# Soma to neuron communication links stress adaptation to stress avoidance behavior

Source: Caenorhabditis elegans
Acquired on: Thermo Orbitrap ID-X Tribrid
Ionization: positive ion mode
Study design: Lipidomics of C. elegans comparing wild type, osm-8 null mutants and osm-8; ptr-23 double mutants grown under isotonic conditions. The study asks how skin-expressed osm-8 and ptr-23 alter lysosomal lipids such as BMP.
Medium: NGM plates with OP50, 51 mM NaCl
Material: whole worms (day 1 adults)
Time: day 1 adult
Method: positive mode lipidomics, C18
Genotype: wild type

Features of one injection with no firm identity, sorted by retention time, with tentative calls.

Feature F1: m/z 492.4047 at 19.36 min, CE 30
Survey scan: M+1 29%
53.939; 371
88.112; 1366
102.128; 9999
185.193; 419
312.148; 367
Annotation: Best ion formula, uncertain: C30H54NO4+.
Assigned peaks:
m/z 102.128 C6H16N+
m/z 88.112 C5H14N+

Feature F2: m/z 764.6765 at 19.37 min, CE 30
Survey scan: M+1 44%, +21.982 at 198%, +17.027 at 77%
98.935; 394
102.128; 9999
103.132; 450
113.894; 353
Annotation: Best ion formula, uncertain: C47H90NO6+.

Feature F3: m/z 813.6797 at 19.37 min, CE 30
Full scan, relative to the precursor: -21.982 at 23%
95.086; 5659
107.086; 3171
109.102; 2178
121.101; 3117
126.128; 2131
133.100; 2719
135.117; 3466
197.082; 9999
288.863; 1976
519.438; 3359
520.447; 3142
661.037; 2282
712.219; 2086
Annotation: Composition C51H90NO6+; not identified further. Likely class: Glycerolipids. What was isolated is the M+1 isotope of that ion.

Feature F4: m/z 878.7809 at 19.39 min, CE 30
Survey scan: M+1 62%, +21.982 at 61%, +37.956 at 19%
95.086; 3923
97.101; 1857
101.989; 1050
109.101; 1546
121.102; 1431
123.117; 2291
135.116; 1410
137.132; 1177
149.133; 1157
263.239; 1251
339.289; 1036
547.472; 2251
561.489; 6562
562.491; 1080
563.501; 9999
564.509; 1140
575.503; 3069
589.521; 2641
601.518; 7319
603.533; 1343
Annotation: Best ion formula, uncertain: C54H104NO7+.
Assigned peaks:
m/z 603.533 C39H71O4+
m/z 575.503 C37H67O4+
m/z 563.501 C36H67O4+
m/z 547.472 C35H63O4+
m/z 339.289 C21H39O3+
m/z 137.132 C10H17+
m/z 135.116 C10H15+
m/z 123.117 C9H15+
m/z 121.102 C9H13+
m/z 109.101 C8H13+
m/z 97.101 C7H13+
m/z 95.086 C7H11+

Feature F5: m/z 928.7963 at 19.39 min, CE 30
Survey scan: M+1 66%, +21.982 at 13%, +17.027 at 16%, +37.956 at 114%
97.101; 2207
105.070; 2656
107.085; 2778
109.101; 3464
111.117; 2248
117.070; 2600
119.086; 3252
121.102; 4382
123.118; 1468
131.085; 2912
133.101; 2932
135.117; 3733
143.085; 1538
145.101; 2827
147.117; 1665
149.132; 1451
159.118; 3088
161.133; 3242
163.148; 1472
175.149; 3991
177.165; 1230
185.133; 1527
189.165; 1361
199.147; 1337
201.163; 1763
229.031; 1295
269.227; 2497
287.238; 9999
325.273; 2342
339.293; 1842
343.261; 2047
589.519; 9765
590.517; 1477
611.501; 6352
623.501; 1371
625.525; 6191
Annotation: Composition C58H106NO7+; not identified further. Likely class: Glycerolipids.
Assigned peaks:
m/z 611.501 C40H67O4+
m/z 589.519 C38H69O4+
m/z 325.273 C20H37O3+
m/z 201.163 C15H21+
m/z 199.147 C15H19+
m/z 175.149 C13H19+
m/z 163.148 C12H19+
m/z 161.133 C12H17+
m/z 149.132 C11H17+
m/z 147.117 C11H15+
m/z 145.101 C11H13+
m/z 143.085 C11H11+
m/z 135.117 C10H15+
m/z 133.101 C10H13+
m/z 131.085 C10H11+
m/z 123.118 C9H15+
m/z 121.102 C9H13+
m/z 119.086 C9H11+
m/z 117.070 C9H9+
m/z 111.117 C8H15+
m/z 109.101 C8H13+
m/z 107.085 C8H11+
m/z 105.070 C8H9+
m/z 97.101 C7H13+

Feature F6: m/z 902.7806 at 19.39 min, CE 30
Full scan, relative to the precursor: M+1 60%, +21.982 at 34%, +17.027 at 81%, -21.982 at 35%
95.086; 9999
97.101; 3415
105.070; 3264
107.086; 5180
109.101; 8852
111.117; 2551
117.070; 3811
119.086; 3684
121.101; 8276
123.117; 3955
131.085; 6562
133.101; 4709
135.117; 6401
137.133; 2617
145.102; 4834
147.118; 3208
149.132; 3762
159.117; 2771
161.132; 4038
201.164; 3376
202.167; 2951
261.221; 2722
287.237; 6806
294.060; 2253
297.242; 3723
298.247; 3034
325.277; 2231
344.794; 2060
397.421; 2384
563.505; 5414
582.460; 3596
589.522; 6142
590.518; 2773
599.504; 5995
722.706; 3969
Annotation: Likely formula C56H100O7 ([M+NH4]+, ion C56H104NO7+). Likely class: Glycerolipids. This scan alone may not settle the call.
Assigned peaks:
m/z 599.504 C39H67O4+
m/z 297.242 C18H33O3+
m/z 287.237 C20H31O+
m/z 261.221 C18H29O+
m/z 201.164 C15H21+
m/z 161.132 C12H17+
m/z 159.117 C12H15+
m/z 149.132 C11H17+
m/z 145.102 C11H13+
m/z 137.133 C10H17+
m/z 135.117 C10H15+
m/z 133.101 C10H13+
m/z 131.085 C10H11+
m/z 123.117 C9H15+
m/z 121.101 C9H13+
m/z 119.086 C9H11+
m/z 117.070 C9H9+
m/z 111.117 C8H15+
m/z 109.101 C8H13+
m/z 107.086 C8H11+
m/z 105.070 C8H9+
m/z 97.101 C7H13+
m/z 95.086 C7H11+

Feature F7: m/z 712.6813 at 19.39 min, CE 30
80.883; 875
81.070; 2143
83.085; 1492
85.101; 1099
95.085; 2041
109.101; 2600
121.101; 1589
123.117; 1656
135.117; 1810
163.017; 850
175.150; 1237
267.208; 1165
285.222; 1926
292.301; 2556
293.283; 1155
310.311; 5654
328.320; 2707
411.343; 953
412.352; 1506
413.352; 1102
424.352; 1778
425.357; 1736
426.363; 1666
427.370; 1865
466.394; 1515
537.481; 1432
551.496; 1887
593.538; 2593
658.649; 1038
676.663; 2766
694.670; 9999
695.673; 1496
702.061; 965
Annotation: Likely formula C44H89NO5 ([M+H]+, ion C44H90NO5+). The spectrum may be mixed.

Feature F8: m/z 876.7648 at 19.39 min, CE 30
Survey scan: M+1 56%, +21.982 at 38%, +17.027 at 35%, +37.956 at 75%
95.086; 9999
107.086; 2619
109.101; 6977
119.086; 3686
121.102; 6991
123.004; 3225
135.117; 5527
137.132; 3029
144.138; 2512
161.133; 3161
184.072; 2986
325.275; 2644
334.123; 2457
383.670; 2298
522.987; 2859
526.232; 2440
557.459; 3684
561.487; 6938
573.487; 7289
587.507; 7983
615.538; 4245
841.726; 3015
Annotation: Composition C54H102NO7+; not identified further. This scan alone may not settle the call.
Assigned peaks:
m/z 841.726 C54H97O6+
m/z 573.487 C37H65O4+
m/z 561.487 C36H65O4+
m/z 325.275 C23H35N+•
m/z 184.072 C9H12O4+•
m/z 161.133 C12H17+
m/z 137.132 C10H17+
m/z 135.117 C10H15+
m/z 121.102 C9H13+
m/z 119.086 C9H11+
m/z 109.101 C8H13+
m/z 107.086 C8H11+
m/z 95.086 C7H11+

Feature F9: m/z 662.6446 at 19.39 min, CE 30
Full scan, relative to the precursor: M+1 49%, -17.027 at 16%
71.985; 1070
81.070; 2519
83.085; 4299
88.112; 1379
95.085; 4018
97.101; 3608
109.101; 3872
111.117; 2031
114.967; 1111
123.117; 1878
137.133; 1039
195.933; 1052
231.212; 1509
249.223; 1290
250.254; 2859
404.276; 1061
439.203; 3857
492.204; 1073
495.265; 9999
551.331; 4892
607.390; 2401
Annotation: Composition C43H84NO3+; not identified further. This scan alone may not settle the call.

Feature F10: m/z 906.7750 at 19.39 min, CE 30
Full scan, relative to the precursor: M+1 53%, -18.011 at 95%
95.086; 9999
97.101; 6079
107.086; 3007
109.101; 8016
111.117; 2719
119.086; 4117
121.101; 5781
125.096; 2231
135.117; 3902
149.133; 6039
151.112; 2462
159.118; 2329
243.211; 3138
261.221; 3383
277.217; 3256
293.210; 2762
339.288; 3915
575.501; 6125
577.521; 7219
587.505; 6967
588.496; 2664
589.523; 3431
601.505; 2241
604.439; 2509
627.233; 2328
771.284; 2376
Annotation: Best ion formula, uncertain: C55H104NO8+.
Assigned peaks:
m/z 601.505 C38H67NO4+•
m/z 588.496 C37H66NO4+
m/z 575.501 C37H67O4+
m/z 293.210 C18H29O3+
m/z 261.221 C18H29O+
m/z 243.211 C18H27+
m/z 151.112 C10H15O+
m/z 149.133 C11H17+
m/z 135.117 C10H15+
m/z 125.096 C8H13O+
m/z 121.101 C9H13+
m/z 119.086 C9H11+
m/z 111.117 C8H15+
m/z 109.101 C8H13+
m/z 107.086 C8H11+
m/z 97.101 C7H13+
m/z 95.086 C7H11+

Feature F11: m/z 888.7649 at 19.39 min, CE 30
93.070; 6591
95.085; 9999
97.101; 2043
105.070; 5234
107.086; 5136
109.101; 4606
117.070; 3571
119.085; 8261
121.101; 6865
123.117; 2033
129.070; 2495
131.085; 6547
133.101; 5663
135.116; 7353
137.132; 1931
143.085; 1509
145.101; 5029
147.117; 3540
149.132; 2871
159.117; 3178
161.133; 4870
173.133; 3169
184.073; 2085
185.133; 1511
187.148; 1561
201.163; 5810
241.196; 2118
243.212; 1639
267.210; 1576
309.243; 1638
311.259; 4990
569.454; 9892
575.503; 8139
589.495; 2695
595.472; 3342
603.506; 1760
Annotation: Best ion formula, uncertain: C55H102NO7+. The spectrum may be mixed.
Assigned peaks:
m/z 575.503 C37H67O4+
m/z 309.243 C19H33O3+
m/z 267.210 C20H27+
m/z 201.163 C15H21+
m/z 187.148 C14H19+
m/z 184.073 C9H12O4+•
m/z 173.133 C13H17+
m/z 161.133 C12H17+
m/z 159.117 C12H15+
m/z 149.132 C11H17+
m/z 147.117 C11H15+
m/z 145.101 C11H13+
m/z 143.085 C11H11+
m/z 137.132 C10H17+
m/z 135.116 C10H15+
m/z 133.101 C10H13+
m/z 131.085 C10H11+
m/z 129.070 C10H9+
m/z 123.117 C9H15+
m/z 121.101 C9H13+
m/z 119.085 C9H11+
m/z 117.070 C9H9+
m/z 109.101 C8H13+
m/z 107.086 C8H11+
m/z 105.070 C8H9+
m/z 97.101 C7H13+
m/z 95.085 C7H11+
m/z 93.070 C7H9+

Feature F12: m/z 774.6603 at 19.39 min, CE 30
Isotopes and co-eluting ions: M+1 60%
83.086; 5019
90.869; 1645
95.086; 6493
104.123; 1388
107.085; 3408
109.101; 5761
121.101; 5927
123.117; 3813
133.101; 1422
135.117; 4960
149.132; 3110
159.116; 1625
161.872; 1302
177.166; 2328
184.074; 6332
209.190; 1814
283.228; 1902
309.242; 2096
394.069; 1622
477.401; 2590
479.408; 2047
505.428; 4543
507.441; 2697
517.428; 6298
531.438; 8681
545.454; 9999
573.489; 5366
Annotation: Fragments with one fitting formula: 159.116 C12H15+, 149.132 C11H17+, 133.101 C10H13+, 123.117 C9H15+, 121.101 C9H13+, 109.101 C8H13+, 107.085 C8H11+, 95.086 C7H11+, 83.086 C6H11+. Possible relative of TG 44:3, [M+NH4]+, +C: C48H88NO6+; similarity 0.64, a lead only.

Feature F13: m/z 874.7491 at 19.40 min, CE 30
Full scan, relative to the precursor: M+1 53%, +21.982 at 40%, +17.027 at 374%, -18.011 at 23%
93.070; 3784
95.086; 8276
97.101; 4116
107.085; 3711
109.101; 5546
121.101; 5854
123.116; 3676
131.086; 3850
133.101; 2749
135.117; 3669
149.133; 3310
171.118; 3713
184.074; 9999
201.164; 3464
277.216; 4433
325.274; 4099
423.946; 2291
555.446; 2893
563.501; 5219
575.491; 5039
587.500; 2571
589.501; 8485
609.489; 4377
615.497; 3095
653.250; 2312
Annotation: Fragments with one fitting formula: 135.117 C10H15+, 133.101 C10H13+, 123.116 C9H15+, 121.101 C9H13+, 109.101 C8H13+, 107.085 C8H11+, 97.101 C7H13+, 95.086 C7H11+, 93.070 C7H9+.

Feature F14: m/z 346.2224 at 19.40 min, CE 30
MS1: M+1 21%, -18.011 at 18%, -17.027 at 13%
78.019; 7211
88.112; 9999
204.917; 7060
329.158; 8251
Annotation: Best ion formula, uncertain: C17H32NO6+. This scan alone may not settle the call.
Assigned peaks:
m/z 88.112 C5H14N+
m/z 78.019 CH4NO3+
Candidates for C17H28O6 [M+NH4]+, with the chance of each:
CCCCCCCCCCC(C(=O)O)C1(C(=O)O)CCC(=O)O1: 21%
other: 79%

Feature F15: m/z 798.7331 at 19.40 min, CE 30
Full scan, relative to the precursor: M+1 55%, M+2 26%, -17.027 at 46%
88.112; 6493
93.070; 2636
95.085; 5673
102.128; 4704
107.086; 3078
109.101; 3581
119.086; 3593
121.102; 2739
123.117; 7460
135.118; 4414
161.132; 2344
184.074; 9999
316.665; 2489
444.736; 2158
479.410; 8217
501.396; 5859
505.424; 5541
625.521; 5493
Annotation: Fragments with one fitting formula: 161.132 C12H17+, 119.086 C9H11+, 109.101 C8H13+, 107.086 C8H11+, 102.128 C6H16N+, 95.085 C7H11+, 93.070 C7H9+, 88.112 C5H14N+.

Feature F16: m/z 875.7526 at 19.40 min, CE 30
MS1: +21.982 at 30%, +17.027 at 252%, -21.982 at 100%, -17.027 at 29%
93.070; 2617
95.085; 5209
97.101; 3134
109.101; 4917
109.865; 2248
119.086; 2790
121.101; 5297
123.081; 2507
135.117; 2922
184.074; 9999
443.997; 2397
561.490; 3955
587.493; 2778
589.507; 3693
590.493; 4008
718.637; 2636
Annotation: Fragments with one fitting formula: 123.081 C8H11O+, 121.101 C9H13+, 109.101 C8H13+, 97.101 C7H13+, 95.085 C7H11+, 93.070 C7H9+.
